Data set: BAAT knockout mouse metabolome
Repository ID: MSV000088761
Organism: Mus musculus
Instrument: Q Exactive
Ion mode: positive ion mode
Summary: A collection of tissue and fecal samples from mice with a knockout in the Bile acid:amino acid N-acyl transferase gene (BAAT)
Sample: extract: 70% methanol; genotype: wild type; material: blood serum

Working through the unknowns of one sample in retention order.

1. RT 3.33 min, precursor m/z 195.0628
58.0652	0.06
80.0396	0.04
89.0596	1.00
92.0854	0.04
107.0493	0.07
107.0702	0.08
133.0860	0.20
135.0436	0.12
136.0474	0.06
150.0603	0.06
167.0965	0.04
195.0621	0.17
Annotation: Fragments with one fitting formula: 107.0702 C4H11O3+, 89.0596 C4H9O2+, 58.0652 C3H8N+. No confident formula. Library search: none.

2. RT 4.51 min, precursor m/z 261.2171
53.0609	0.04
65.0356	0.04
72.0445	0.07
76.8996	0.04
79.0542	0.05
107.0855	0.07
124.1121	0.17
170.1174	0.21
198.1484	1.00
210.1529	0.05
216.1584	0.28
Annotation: Tentative composition C13H29N2O3+. Confidence 0.50.
Annotated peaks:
- 72.0445: C3H6NO+ (C10H23NO2 lost)
- 79.0542: C6H7+ (C7H22N2O3 lost)
- 107.0855: C8H11+ (C5H18N2O3 lost)
- 124.1121: C8H14N+ (C5H15NO3 lost)
- 198.1484: C11H20NO2+ (C2H9NO lost)
- 216.1584: C11H22NO3+ (C2H7N lost)

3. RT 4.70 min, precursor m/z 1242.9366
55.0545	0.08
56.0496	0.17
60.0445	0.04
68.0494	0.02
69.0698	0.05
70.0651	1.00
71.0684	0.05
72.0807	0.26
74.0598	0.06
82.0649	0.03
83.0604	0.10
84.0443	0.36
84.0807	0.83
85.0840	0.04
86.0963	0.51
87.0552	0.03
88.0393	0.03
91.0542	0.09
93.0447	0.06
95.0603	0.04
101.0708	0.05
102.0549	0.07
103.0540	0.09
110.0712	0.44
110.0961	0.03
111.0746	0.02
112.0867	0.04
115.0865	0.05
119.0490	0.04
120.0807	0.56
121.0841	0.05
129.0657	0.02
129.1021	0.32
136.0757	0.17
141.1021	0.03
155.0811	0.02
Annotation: Fragments with one fitting formula: 136.0757 C8H10NO+, 129.1021 C6H13N2O+, 120.0807 C8H10N+, 110.0712 C5H8N3+, 103.0540 C8H7+, 102.0549 C4H8NO2+, 101.0708 C4H9N2O+, 93.0447 C5H5N2+, 91.0542 C7H7+, 86.0963 C5H12N+, 84.0807 C5H10N+, 84.0443 C4H6NO+, 83.0604 C4H7N2+, 74.0598 C3H8NO+, 72.0807 C4H10N+, 70.0651 C4H8N+, 56.0496 C3H6N+, 55.0545 C4H7+. No confident formula. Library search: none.

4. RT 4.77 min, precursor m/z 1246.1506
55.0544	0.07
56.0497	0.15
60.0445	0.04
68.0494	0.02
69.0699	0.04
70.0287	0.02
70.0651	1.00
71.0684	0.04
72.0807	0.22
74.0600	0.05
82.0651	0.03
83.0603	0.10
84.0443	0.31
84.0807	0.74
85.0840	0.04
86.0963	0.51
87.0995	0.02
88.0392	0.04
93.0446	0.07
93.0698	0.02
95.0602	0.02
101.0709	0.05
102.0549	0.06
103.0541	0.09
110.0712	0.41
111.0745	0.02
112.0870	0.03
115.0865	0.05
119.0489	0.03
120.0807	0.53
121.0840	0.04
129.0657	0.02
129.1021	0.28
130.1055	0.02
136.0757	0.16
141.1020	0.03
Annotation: Fragments with one fitting formula: 136.0757 C8H10NO+, 129.1021 C6H13N2O+, 120.0807 C8H10N+, 110.0712 C5H8N3+, 103.0541 C8H7+, 102.0549 C4H8NO2+, 101.0709 C4H9N2O+, 93.0446 C5H5N2+, 86.0963 C5H12N+, 84.0807 C5H10N+, 84.0443 C4H6NO+, 83.0603 C4H7N2+, 74.0600 C3H8NO+, 72.0807 C4H10N+, 70.0651 C4H8N+, 56.0497 C3H6N+, 55.0544 C4H7+. No confident formula. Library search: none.

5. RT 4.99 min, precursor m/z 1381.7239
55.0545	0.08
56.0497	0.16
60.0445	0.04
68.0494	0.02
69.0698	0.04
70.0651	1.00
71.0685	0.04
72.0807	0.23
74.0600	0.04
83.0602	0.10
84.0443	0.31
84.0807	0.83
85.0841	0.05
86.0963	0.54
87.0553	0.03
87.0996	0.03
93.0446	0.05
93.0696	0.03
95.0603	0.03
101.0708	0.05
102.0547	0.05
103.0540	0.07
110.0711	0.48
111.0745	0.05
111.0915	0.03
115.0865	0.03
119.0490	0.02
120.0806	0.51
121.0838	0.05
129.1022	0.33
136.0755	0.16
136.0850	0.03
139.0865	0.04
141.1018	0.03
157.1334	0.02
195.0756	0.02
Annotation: Fragments with one fitting formula: 136.0755 C8H10NO+, 129.1022 C6H13N2O+, 120.0806 C8H10N+, 110.0711 C5H8N3+, 103.0540 C8H7+, 102.0547 C4H8NO2+, 101.0708 C4H9N2O+, 93.0446 C5H5N2+, 86.0963 C5H12N+, 84.0807 C5H10N+, 84.0443 C4H6NO+, 83.0602 C4H7N2+, 72.0807 C4H10N+, 70.0651 C4H8N+, 56.0497 C3H6N+, 55.0545 C4H7+. No confident formula. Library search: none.

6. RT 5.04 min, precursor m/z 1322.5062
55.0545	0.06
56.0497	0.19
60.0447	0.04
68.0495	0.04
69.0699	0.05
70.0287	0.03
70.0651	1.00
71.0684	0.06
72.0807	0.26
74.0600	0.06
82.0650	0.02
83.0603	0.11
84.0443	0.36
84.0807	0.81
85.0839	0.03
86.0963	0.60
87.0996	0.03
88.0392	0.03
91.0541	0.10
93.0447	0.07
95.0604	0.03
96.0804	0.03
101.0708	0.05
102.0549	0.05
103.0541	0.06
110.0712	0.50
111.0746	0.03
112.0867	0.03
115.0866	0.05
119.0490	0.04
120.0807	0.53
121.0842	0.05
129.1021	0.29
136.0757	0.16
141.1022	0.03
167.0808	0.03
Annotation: Fragments with one fitting formula: 136.0757 C8H10NO+, 129.1021 C6H13N2O+, 120.0807 C8H10N+, 110.0712 C5H8N3+, 103.0541 C8H7+, 102.0549 C4H8NO2+, 93.0447 C5H5N2+, 91.0541 C7H7+, 86.0963 C5H12N+, 84.0807 C5H10N+, 84.0443 C4H6NO+, 83.0603 C4H7N2+, 74.0600 C3H8NO+, 72.0807 C4H10N+, 70.0651 C4H8N+, 56.0497 C3H6N+, 55.0545 C4H7+. No confident formula. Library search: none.

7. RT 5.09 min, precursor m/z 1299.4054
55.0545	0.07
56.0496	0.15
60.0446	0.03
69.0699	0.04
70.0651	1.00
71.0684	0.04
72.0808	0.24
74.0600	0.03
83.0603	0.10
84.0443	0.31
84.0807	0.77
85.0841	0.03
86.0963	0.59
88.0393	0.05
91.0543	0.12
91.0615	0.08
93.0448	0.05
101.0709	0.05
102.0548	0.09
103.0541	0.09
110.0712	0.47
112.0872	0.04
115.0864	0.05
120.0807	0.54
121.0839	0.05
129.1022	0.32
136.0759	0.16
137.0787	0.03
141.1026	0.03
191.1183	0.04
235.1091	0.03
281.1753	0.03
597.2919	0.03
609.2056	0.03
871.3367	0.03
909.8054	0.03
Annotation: Fragments with one fitting formula: 136.0759 C8H10NO+, 129.1022 C6H13N2O+, 120.0807 C8H10N+, 115.0864 C5H11N2O+, 110.0712 C5H8N3+, 103.0541 C8H7+, 102.0548 C4H8NO2+, 101.0709 C4H9N2O+, 93.0448 C5H5N2+, 91.0543 C7H7+, 86.0963 C5H12N+, 84.0807 C5H10N+, 84.0443 C4H6NO+, 83.0603 C4H7N2+, 72.0808 C4H10N+, 70.0651 C4H8N+, 56.0496 C3H6N+, 55.0545 C4H7+. No confident formula. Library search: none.

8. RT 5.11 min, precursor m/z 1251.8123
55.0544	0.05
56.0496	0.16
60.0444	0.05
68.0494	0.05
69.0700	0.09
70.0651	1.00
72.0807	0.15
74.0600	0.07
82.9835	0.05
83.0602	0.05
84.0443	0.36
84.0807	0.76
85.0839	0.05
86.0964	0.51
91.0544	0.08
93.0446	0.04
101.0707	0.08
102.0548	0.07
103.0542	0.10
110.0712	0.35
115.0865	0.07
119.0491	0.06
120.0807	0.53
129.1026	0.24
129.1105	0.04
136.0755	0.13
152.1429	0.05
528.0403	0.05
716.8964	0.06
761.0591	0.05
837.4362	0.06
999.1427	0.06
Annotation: Fragments with one fitting formula: 136.0755 C8H10NO+, 129.1026 C6H13N2O+, 120.0807 C8H10N+, 115.0865 C5H11N2O+, 110.0712 C5H8N3+, 103.0542 C8H7+, 102.0548 C4H8NO2+, 101.0707 C4H9N2O+, 91.0544 C7H7+, 86.0964 C5H12N+, 84.0807 C5H10N+, 84.0443 C4H6NO+, 74.0600 C3H8NO+, 72.0807 C4H10N+, 70.0651 C4H8N+, 69.0700 C5H9+, 68.0494 C4H6N+, 60.0444 C2H6NO+, 56.0496 C3H6N+, 55.0544 C4H7+. No confident formula. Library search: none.

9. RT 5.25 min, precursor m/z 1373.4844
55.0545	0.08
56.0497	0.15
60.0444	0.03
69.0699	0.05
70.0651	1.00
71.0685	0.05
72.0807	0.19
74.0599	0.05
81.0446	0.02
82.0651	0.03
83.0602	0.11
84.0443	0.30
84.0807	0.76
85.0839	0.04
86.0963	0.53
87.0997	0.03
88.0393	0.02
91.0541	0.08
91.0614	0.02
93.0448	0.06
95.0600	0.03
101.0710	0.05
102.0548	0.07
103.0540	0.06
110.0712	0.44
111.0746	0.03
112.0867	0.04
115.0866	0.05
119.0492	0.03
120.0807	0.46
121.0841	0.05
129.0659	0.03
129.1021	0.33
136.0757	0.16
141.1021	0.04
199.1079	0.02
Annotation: Fragments with one fitting formula: 136.0757 C8H10NO+, 129.1021 C6H13N2O+, 120.0807 C8H10N+, 115.0866 C5H11N2O+, 110.0712 C5H8N3+, 103.0540 C8H7+, 102.0548 C4H8NO2+, 93.0448 C5H5N2+, 91.0541 C7H7+, 86.0963 C5H12N+, 84.0807 C5H10N+, 84.0443 C4H6NO+, 83.0602 C4H7N2+, 74.0599 C3H8NO+, 72.0807 C4H10N+, 70.0651 C4H8N+, 56.0497 C3H6N+, 55.0545 C4H7+. No confident formula. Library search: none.

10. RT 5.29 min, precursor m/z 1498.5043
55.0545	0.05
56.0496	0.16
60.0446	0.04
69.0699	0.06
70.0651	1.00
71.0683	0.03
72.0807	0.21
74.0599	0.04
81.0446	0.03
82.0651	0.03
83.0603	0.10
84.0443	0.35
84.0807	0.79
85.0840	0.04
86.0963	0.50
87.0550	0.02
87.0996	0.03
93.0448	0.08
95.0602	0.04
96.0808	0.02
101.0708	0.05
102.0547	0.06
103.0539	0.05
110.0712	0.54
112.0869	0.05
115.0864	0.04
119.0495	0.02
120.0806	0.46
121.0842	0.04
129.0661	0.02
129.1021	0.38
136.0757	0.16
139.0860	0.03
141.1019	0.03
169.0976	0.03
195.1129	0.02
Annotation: Fragments with one fitting formula: 136.0757 C8H10NO+, 129.1021 C6H13N2O+, 120.0806 C8H10N+, 110.0712 C5H8N3+, 102.0547 C4H8NO2+, 101.0708 C4H9N2O+, 93.0448 C5H5N2+, 86.0963 C5H12N+, 84.0807 C5H10N+, 84.0443 C4H6NO+, 83.0603 C4H7N2+, 72.0807 C4H10N+, 70.0651 C4H8N+, 69.0699 C5H9+, 56.0496 C3H6N+, 55.0545 C4H7+. No confident formula. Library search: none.

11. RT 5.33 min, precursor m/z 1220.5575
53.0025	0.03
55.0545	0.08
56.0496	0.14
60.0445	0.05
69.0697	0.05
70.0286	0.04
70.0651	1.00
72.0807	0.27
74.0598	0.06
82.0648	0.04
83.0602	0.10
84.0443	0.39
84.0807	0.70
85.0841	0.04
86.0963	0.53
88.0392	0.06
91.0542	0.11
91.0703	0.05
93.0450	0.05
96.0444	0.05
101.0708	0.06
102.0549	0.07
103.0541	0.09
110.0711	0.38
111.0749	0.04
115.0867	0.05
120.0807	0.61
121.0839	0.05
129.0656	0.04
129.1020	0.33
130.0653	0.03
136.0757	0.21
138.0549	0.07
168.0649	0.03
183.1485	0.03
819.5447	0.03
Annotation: Fragments with one fitting formula: 138.0549 C7H8NO2+, 136.0757 C8H10NO+, 129.1020 C6H13N2O+, 120.0807 C8H10N+, 110.0711 C5H8N3+, 103.0541 C8H7+, 102.0549 C4H8NO2+, 101.0708 C4H9N2O+, 96.0444 C5H6NO+, 91.0542 C7H7+, 88.0392 C3H6NO2+, 86.0963 C5H12N+, 84.0807 C5H10N+, 84.0443 C4H6NO+, 83.0602 C4H7N2+, 74.0598 C3H8NO+, 72.0807 C4H10N+, 70.0651 C4H8N+, 56.0496 C3H6N+, 55.0545 C4H7+. No confident formula. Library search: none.

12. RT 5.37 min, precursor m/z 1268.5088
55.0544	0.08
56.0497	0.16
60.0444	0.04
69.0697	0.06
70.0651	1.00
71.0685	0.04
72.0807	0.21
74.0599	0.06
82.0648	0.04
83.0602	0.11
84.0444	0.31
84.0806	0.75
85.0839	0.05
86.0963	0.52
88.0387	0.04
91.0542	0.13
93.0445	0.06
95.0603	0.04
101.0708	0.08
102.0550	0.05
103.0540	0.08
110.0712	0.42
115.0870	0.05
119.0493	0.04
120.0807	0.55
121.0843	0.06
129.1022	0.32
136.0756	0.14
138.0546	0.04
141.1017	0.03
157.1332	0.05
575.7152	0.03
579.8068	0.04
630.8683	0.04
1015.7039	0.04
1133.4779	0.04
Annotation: Fragments with one fitting formula: 136.0756 C8H10NO+, 129.1022 C6H13N2O+, 120.0807 C8H10N+, 110.0712 C5H8N3+, 103.0540 C8H7+, 102.0550 C4H8NO2+, 101.0708 C4H9N2O+, 93.0445 C5H5N2+, 91.0542 C7H7+, 86.0963 C5H12N+, 84.0806 C5H10N+, 84.0444 C4H6NO+, 83.0602 C4H7N2+, 74.0599 C3H8NO+, 72.0807 C4H10N+, 70.0651 C4H8N+, 69.0697 C5H9+, 56.0497 C3H6N+, 55.0544 C4H7+. No confident formula. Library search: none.

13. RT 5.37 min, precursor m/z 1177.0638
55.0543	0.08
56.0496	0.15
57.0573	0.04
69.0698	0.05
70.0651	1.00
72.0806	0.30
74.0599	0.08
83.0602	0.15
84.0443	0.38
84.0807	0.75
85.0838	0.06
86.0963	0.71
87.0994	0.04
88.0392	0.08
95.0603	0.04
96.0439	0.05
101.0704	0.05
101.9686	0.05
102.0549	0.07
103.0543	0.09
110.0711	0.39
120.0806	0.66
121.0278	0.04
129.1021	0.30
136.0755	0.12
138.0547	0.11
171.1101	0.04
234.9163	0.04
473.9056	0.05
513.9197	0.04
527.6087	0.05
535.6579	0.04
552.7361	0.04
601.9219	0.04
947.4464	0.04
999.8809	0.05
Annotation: Fragments with one fitting formula: 138.0547 C7H8NO2+, 136.0755 C8H10NO+, 129.1021 C6H13N2O+, 120.0806 C8H10N+, 110.0711 C5H8N3+, 103.0543 C8H7+, 102.0549 C4H8NO2+, 88.0392 C3H6NO2+, 86.0963 C5H12N+, 84.0807 C5H10N+, 84.0443 C4H6NO+, 83.0602 C4H7N2+, 74.0599 C3H8NO+, 72.0806 C4H10N+, 70.0651 C4H8N+, 56.0496 C3H6N+, 55.0543 C4H7+. No confident formula. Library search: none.

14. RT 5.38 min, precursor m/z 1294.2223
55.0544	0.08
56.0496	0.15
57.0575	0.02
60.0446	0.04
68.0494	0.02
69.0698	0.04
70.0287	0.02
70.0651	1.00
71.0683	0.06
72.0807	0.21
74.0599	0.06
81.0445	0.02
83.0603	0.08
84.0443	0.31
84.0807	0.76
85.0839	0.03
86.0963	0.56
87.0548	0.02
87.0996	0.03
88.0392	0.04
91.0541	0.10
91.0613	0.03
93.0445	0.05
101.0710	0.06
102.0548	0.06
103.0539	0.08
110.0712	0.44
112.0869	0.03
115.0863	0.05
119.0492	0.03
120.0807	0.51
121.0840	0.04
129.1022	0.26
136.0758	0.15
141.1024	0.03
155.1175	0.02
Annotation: Fragments with one fitting formula: 136.0758 C8H10NO+, 129.1022 C6H13N2O+, 120.0807 C8H10N+, 110.0712 C5H8N3+, 103.0539 C8H7+, 102.0548 C4H8NO2+, 101.0710 C4H9N2O+, 91.0541 C7H7+, 86.0963 C5H12N+, 84.0807 C5H10N+, 84.0443 C4H6NO+, 83.0603 C4H7N2+, 74.0599 C3H8NO+, 72.0807 C4H10N+, 70.0651 C4H8N+, 56.0496 C3H6N+, 55.0544 C4H7+. No confident formula. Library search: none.

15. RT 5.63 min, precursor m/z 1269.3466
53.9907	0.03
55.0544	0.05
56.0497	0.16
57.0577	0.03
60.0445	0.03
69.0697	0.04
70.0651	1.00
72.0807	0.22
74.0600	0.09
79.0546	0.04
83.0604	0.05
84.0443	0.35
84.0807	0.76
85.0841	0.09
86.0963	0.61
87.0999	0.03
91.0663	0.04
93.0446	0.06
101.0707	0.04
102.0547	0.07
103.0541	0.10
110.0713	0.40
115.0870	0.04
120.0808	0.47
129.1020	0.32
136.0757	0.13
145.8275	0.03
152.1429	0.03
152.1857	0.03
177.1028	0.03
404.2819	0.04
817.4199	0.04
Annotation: Fragments with one fitting formula: 136.0757 C8H10NO+, 129.1020 C6H13N2O+, 120.0808 C8H10N+, 110.0713 C5H8N3+, 103.0541 C8H7+, 102.0547 C4H8NO2+, 93.0446 C5H5N2+, 86.0963 C5H12N+, 84.0807 C5H10N+, 84.0443 C4H6NO+, 74.0600 C3H8NO+, 72.0807 C4H10N+, 70.0651 C4H8N+, 56.0497 C3H6N+, 55.0544 C4H7+. No confident formula. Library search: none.

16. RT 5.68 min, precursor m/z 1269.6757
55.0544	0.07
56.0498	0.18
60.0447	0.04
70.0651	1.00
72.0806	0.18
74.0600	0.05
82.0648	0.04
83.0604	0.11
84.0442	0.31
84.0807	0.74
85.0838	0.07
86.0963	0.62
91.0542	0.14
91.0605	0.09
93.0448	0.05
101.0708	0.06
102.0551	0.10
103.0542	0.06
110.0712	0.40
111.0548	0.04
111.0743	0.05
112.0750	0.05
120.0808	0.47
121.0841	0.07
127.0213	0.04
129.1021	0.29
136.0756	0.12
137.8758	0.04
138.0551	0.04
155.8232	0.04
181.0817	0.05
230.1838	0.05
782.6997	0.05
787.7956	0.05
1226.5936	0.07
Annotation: Fragments with one fitting formula: 136.0756 C8H10NO+, 129.1021 C6H13N2O+, 120.0808 C8H10N+, 110.0712 C5H8N3+, 103.0542 C8H7+, 102.0551 C4H8NO2+, 101.0708 C4H9N2O+, 91.0542 C7H7+, 86.0963 C5H12N+, 84.0807 C5H10N+, 84.0442 C4H6NO+, 83.0604 C4H7N2+, 74.0600 C3H8NO+, 72.0806 C4H10N+, 70.0651 C4H8N+, 56.0498 C3H6N+, 55.0544 C4H7+. No confident formula. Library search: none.
